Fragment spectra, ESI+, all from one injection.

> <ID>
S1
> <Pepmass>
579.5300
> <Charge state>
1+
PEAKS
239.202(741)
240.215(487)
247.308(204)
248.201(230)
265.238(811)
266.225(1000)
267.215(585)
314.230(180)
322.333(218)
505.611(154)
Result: Best ion formula, uncertain: C37H71O4+. This scan alone may not settle the call. Observed at 4154 s.

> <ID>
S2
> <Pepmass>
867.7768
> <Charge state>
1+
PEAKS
295.196(35)
313.226(154)
369.264(42) (C21H37O5+)
537.561(1000) (C36H73O2+)
593.608(41)
611.570(495)
625.554(162) (C42H73O3+)
627.581(157)
639.611(39)
849.813(64)
Result: C57H103O5+; most likely C57H102O5 as [M+H]+. No structure assigned. This scan alone may not settle the call. Confidence 0.70. Observed at 4180 s.

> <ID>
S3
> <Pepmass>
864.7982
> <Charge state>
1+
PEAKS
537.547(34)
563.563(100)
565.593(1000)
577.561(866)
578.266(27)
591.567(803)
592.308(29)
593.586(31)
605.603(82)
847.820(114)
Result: Best ion formula, uncertain: C54H106NO6+. Observed at 4161 s.

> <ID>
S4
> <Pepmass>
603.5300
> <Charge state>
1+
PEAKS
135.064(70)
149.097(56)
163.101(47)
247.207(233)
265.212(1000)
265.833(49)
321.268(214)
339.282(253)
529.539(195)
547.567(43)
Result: Best ion formula, uncertain: C39H71O4+. This scan alone may not settle the call. Some main peaks are unassigned, so the spectrum may be mixed. Observed at 4208 s.

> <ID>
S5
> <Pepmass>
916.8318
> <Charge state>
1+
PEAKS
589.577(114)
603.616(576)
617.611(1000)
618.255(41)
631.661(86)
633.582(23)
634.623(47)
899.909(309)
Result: Ion formula C58H110NO6+; adduct and structure open. Likely class: Glycerolipids. This scan alone may not settle the call. Confidence 0.94. Observed at 4158 s.

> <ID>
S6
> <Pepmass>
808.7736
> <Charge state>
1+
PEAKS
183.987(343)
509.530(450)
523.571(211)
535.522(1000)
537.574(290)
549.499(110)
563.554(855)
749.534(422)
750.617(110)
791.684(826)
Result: Ion formula C51H102NO5+; adduct and structure open. This scan alone may not settle the call. Some main peaks are unassigned, so the spectrum may be mixed. Observed at 4186 s.

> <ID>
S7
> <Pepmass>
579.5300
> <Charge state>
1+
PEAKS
95.086(591) (C7H11+)
97.101(264) (C7H13+)
109.101(417) (C8H13+)
111.117(125) (C8H15+)
123.117(254) (C9H15+)
137.132(117) (C10H17+)
151.148(57) (C11H19+)
239.237(138) (C16H31O+)
267.268(66) (C18H35O+)
579.533(1000) (C37H71O4+ (precursor))
Result: Best ion formula, uncertain: C37H71O4+. Observed at 4224 s.

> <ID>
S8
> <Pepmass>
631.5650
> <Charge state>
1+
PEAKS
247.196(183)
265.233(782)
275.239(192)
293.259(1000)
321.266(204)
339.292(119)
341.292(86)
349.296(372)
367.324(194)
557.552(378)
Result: Best ion formula, uncertain: C41H75O4+. Some main peaks are unassigned, so the spectrum may be mixed. Observed at 4209 s.

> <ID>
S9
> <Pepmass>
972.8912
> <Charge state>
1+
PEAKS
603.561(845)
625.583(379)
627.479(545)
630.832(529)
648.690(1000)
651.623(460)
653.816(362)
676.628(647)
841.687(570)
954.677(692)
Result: Best ion formula, uncertain: C62H118NO6+. Observed at 4136 s.

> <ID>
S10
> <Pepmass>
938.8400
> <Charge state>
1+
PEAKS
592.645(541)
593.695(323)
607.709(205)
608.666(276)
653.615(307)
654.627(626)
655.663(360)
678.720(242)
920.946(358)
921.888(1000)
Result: Best ion formula, uncertain: C61H110NO5+. The selected precursor is its M+2 isotope peak. Observed at 4211 s.

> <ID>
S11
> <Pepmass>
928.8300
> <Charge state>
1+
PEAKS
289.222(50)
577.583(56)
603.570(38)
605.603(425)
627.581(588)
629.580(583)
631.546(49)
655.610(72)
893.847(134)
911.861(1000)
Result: Ion formula C59H110NO6+; adduct and structure open. This scan alone may not settle the call. Observed at 4166 s.

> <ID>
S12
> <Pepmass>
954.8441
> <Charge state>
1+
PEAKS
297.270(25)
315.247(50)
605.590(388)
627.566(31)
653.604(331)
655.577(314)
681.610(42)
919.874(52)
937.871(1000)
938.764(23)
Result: Best ion formula, uncertain: C61H112NO6+. Observed at 4179 s.

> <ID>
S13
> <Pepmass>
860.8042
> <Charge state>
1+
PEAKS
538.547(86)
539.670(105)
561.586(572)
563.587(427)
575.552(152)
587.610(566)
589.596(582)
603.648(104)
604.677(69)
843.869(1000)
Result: Best ion formula, uncertain: C55H106NO5+. This scan alone may not settle the call. Observed at 4183 s.

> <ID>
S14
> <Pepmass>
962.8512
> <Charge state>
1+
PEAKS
615.670(111)
617.623(900) (C42H81O2+)
626.609(115) (C39H80NO4+)
651.663(146) (C43H87O3+)
652.647(85)
677.660(96) (C48H85O+)
679.630(282)
680.706(360) (C48H90N+)
945.100(97)
945.886(1000)
Result: Best ion formula, uncertain: C63H112NO5+. This ion alone may not settle the call. Confidence 0.73. Observed at 4203 s.

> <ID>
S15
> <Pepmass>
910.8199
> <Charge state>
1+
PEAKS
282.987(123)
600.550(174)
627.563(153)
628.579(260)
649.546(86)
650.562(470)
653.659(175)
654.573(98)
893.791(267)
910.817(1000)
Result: Best ion formula, uncertain: C59H108NO5+. This scan alone may not settle the call. Observed at 4195 s.

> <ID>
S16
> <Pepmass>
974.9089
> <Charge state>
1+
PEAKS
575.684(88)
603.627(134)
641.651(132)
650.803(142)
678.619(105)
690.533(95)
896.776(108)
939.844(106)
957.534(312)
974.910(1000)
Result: Best ion formula, uncertain: C62H120NO6+. Observed at 4212 s.

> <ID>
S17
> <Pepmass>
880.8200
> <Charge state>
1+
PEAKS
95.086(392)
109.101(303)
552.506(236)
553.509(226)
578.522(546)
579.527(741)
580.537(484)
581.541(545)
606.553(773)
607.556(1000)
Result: Best ion formula, uncertain: C55H108NO6+. The selected precursor is its M+2 isotope peak. Observed at 4218 s.

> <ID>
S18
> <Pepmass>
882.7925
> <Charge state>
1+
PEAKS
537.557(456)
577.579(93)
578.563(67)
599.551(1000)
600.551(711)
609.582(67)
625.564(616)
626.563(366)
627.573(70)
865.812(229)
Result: Best ion formula, uncertain: C57H104NO5+. This scan alone may not settle the call. Observed at 4145 s.

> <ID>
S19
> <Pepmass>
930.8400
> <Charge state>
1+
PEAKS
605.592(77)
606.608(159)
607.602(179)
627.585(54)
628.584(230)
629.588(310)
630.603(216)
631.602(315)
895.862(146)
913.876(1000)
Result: Best ion formula, uncertain: C59H110NO6+. The selected precursor is its M+2 isotope peak. Confidence 0.79. Observed at 4175 s.

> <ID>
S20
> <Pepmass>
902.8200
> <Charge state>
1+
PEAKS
289.301(37)
577.526(33)
579.559(388)
601.558(330)
603.556(1000) (C36H75O6+)
605.666(69)
629.599(247)
631.640(23)
867.827(93)
885.799(467)
Result: Best ion formula, uncertain: C57H108NO6+. Confidence 0.84. Observed at 4199 s.

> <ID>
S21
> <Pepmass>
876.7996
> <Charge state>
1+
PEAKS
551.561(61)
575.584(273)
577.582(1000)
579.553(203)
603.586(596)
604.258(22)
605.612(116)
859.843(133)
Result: Ion formula C55H106NO6+; adduct and structure open. This scan alone may not settle the call. Observed at 4165 s.

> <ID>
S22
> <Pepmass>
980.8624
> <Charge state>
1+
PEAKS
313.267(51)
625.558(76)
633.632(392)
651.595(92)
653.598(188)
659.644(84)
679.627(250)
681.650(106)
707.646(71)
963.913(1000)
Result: Best ion formula, uncertain: C63H114NO6+. This scan alone may not settle the call. Some main peaks are unassigned, so the spectrum may be mixed. Observed at 4202 s.

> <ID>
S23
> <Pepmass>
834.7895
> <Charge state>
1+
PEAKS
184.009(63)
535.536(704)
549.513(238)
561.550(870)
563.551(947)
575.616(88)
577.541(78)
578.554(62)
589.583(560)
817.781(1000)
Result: Best ion formula, uncertain: C53H104NO5+. Observed at 4178 s.

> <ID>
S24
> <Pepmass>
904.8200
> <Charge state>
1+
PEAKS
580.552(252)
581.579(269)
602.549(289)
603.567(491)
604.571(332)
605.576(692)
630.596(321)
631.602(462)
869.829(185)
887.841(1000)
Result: Best ion formula, uncertain: C57H108NO6+. The selected precursor is its M+2 isotope peak. Observed at 4182 s.

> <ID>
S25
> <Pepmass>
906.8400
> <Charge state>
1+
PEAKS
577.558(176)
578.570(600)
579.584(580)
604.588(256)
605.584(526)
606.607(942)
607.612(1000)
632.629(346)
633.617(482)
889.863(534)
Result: Best ion formula, uncertain: C57H110NO6+. The selected precursor is its M+2 isotope peak. Observed at 4201 s.

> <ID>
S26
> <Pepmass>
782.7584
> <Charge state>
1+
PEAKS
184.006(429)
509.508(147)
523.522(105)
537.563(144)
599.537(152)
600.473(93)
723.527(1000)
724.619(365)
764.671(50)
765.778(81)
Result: Best ion formula, uncertain: C49H100NO5+. Some main peaks are unassigned, so the spectrum may be mixed. Observed at 4223 s.

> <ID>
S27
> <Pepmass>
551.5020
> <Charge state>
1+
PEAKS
123.058(93)
125.029(33)
137.030(94)
151.068(55)
165.108(36)
211.137(43)
221.136(109)
239.165(1000) (C14H23O3+)
267.199(30)
495.278(61)
Result: Ion formula C35H67O4+; adduct and structure open. Likely class: Glycerolipids. This scan alone may not settle the call. Confidence 0.98. Observed at 4147 s.

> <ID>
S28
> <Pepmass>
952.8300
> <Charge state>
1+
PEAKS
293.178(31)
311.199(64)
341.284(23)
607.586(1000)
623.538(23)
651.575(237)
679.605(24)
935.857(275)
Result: Best ion formula, uncertain: C61H110NO6+. Observed at 4197 s.

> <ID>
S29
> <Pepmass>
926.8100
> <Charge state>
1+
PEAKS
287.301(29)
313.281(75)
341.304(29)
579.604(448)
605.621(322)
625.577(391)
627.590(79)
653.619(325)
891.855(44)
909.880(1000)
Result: Ion formula C59H108NO6+; adduct and structure open. This scan alone may not settle the call. Observed at 4150 s.

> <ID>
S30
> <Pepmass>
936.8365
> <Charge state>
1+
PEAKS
591.604(1000) (C40H79O2+)
625.646(207) (C41H85O3+)
626.633(301) (C44H82O+•)
628.621(108) (C39H82NO4+)
651.680(234) (C47H87+)
652.693(127) (C43H90NO2+)
653.657(396) (C46H85O+)
654.600(918) (C40H80NO5+)
679.762(112)
919.835(754) (C61H109NO4+•)
Result: Best ion formula, uncertain: C61H110NO5+. Confidence 0.55. Observed at 4214 s.

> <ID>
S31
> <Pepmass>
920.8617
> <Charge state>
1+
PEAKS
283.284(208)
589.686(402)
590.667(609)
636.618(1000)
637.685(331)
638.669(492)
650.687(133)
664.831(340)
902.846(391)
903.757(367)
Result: Best ion formula, uncertain: C58H114NO6+. Observed at 4143 s.

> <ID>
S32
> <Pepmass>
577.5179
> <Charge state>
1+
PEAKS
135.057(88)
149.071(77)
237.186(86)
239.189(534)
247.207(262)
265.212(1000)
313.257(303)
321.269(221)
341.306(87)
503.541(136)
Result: Best ion formula, uncertain: C37H69O4+. Some main peaks are unassigned, so the spectrum may be mixed. Observed at 4166 s.

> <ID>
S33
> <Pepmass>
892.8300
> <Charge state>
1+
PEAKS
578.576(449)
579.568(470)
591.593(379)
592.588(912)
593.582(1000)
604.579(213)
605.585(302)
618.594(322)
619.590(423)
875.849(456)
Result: Best ion formula, uncertain: C56H110NO6+. This scan alone may not settle the call. Observed at 4173 s.

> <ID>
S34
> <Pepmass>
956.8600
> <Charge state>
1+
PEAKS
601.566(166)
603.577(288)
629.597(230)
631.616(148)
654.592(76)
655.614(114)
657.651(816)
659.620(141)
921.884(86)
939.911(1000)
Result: Best ion formula, uncertain: C61H114NO6+. Observed at 4210 s.

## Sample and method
Species: Homo sapiens
MS platform: LTQ Orbitrap Velos
Preparation in this study: Lipids extracted from infected cells; LC-MS on LTQ Orbitrap Velos in positive ionization mode.
Material: cells
Time: 60 h post-infection
Treatment: icSARS-CoV infection
Strain: 2B4
Dose: MOI 5
Method: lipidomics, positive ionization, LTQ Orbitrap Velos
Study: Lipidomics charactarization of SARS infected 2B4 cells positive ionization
Keywords: proteomics
